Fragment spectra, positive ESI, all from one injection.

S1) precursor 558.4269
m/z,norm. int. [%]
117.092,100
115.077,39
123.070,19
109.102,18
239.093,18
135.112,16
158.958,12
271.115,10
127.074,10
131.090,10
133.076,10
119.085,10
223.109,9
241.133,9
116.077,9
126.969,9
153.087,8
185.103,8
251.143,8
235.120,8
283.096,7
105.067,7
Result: Low-mass fragments fit 117.092 C6H13O2+. Retention time: 2019 s.

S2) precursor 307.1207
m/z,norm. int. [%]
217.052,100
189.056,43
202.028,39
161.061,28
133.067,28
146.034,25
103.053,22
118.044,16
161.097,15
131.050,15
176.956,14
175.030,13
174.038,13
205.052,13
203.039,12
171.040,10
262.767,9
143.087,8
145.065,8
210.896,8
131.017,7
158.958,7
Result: Neutral losses: C6H10O4 to 161.061. Low-mass fragments fit 145.065 C10H9O+. Retention time: 1932 s.

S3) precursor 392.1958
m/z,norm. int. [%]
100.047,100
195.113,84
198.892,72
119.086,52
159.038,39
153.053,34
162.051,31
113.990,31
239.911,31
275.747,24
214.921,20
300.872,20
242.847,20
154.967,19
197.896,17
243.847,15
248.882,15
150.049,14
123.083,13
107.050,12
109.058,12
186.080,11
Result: Low-mass fragments fit 119.086 C9H11+, 107.050 C7H7O+. Retention time: 1944 s.

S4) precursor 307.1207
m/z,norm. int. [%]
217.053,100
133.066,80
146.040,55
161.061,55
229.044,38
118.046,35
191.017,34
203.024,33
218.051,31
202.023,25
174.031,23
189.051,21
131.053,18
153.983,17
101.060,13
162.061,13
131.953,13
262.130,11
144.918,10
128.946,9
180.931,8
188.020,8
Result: Neutral losses: C6H10O4 to 161.061. Low-mass fragments fit 101.060 C5H9O2+. Retention time: 1944 s.

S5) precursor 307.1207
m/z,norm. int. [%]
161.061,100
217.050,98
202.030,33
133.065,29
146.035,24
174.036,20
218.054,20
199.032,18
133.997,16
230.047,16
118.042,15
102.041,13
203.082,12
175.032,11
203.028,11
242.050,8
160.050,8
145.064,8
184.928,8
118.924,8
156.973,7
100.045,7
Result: Neutral losses: C6H10O4 to 161.061. Retention time: 1958 s.

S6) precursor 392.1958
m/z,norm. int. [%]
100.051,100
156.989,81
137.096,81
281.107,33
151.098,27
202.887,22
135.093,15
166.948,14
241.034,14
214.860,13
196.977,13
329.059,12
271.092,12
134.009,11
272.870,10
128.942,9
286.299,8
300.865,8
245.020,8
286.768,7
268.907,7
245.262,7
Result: Low-mass fragments fit 137.096 C9H13O+, 100.051 C3H6N3O+. Retention time: 1971 s.

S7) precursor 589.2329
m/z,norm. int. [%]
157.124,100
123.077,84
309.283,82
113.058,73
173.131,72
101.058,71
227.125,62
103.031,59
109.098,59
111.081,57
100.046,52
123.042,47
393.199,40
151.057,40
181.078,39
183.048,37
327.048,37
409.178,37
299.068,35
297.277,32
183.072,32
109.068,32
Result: Low-mass fragments fit 111.081 C7H11O+. Retention time: 2023 s.

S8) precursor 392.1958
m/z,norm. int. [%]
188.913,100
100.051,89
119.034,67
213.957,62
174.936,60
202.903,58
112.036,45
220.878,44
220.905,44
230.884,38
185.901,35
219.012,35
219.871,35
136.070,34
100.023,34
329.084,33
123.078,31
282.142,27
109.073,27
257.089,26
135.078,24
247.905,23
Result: Low-mass fragments fit 119.034 C4H7O4+, 100.051 C3H6N3O+. Retention time: 1920 s.

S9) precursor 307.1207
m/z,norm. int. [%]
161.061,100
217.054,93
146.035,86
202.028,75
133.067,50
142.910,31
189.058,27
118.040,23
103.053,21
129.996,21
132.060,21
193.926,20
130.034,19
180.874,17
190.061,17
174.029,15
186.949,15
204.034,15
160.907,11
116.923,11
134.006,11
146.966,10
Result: Neutral losses: C6H10O4 to 161.061. Low-mass fragments fit 118.040 C6H4N3+. Retention time: 1928 s.

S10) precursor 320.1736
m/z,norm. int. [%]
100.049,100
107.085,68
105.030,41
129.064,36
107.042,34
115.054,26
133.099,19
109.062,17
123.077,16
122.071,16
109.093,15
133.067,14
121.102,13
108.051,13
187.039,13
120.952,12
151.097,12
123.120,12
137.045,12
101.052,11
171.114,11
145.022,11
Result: Low-mass fragments fit 171.114 C8H15N2O2+, 121.102 C9H13+, 115.054 C9H7+. Retention time: 2017 s.

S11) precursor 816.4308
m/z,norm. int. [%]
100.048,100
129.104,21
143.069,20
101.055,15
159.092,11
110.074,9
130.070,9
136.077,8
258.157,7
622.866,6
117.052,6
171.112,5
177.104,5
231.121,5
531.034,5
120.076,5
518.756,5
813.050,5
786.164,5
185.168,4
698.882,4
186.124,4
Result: Low-mass fragments fit 159.092 C10H11N2+, 136.077 C8H10NO+. Retention time: 2001 s.

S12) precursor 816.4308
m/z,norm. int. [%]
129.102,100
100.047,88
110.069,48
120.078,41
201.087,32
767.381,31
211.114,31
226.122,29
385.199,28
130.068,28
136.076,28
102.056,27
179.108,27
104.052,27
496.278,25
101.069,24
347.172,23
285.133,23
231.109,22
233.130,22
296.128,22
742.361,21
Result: Low-mass fragments fit 129.102 C6H13N2O+. Retention time: 1995 s.

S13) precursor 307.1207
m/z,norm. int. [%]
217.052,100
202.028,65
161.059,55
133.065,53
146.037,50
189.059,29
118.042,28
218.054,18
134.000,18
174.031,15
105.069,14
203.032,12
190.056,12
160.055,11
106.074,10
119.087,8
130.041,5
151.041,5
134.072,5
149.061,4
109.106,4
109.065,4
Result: Candidate ion formulas, none certain: C17H15N4O2+ (57% of fragment height). Retention time: 2019 s.

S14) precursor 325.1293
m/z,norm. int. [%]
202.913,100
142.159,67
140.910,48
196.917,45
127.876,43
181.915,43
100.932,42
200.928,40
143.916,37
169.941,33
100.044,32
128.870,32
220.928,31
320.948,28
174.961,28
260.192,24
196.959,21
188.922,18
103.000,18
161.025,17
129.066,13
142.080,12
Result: Low-mass fragments fit 129.066 C5H9N2O2+. Retention time: 1916 s.

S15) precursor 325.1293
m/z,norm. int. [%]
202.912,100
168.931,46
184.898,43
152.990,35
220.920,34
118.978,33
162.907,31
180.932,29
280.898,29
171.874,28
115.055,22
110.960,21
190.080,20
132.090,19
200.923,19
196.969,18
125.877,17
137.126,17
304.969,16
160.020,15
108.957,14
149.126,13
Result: Low-mass fragments fit 115.055 C9H7+. Retention time: 1964 s.

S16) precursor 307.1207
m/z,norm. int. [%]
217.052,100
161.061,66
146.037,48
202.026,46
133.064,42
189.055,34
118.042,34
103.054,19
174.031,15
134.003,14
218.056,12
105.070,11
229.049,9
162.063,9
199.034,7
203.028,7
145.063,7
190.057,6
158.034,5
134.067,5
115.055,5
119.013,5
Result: Neutral losses: C6H10O4 to 161.061. Low-mass fragments fit 103.054 C8H7+. Retention time: 2009 s.

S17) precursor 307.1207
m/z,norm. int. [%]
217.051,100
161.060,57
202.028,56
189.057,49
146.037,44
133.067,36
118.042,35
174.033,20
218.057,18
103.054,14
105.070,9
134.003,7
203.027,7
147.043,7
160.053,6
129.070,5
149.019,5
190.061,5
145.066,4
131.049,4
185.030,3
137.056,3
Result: Low-mass fragments fit 129.070 C10H9+, 105.070 C8H9+. Retention time: 2015 s.

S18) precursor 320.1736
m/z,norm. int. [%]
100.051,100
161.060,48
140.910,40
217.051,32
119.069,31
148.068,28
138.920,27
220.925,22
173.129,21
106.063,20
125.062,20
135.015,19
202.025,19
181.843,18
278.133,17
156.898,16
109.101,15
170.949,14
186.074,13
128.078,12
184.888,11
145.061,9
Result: Low-mass fragments fit 173.129 C8H17N2O2+, 145.061 C5H9N2O3+, 109.101 C8H13+, 100.051 C3H6N3O+. Retention time: 1995 s.

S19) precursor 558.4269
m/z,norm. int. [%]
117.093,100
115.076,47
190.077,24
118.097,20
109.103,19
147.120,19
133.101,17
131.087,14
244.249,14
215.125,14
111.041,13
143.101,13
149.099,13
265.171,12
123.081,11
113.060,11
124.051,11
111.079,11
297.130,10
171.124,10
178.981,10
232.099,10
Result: Low-mass fragments fit 124.051 C5H6N3O+, 123.081 C8H11O+, 115.076 C6H11O2+, 113.060 C6H9O2+. Retention time: 2015 s.

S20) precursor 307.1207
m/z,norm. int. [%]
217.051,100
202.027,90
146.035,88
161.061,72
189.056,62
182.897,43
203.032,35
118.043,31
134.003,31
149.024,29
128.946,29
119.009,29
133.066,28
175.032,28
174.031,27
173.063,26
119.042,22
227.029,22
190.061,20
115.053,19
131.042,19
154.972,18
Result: No annotation. Retention time: 1922 s.

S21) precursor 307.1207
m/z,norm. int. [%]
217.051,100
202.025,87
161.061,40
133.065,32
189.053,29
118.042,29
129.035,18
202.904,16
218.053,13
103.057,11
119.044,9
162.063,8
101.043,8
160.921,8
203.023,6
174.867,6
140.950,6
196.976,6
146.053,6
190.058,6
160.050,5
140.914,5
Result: Neutral losses: C6H10O4 to 161.061. Low-mass fragments fit 133.065 C9H9O+. Retention time: 1981 s.

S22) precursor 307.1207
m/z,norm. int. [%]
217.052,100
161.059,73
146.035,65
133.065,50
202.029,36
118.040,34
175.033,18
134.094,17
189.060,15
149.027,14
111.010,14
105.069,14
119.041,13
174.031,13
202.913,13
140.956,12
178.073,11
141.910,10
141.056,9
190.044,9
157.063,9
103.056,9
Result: Low-mass fragments fit 146.035 C7H4N3O+, 118.040 C6H4N3+. Candidate ion formulas, none certain: C17H15N4O2+ (44% of fragment height). Retention time: 1952 s.

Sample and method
Listed for the study as a whole: Human, Rat, Mouse, Monkey
Mass spectrometer: 6530 QTOF/MS
Run details: material: liver microsomes; time: 4 h
Data set: sildenafil citrate in vitro metabolism data at human, rat, mouse, monkey, dog microsome
